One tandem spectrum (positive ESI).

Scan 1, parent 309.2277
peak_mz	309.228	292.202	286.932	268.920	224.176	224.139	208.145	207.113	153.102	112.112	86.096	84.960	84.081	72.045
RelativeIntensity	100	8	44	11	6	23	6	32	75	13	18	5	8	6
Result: Ion formula probably C16H29N4O2+. tR 1.7 min.
Peaks: 72.045 C3H6NO+ | 84.081 C5H10N+ | 86.096 C5H12N+ | 112.112 C7H14N+ | 153.102 C8H13N2O+ | 207.113 C11H15N2O2+ | 208.145 C11H18N3O+ | 224.139 C11H18N3O2+ | 224.176 C12H22N3O+ | 292.202 C16H26N3O2+ | 309.228 precursor

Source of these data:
Organism: Homo sapiens
Instrument: Q Exactive
Study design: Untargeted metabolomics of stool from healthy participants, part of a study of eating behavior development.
Material: stool
Extract: ethanol-water (9:1)
Method: C18 RP-UHPLC, Q Exactive, positive mode
Clinical group: healthy
Study: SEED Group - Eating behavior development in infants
Tags: Metabolomics
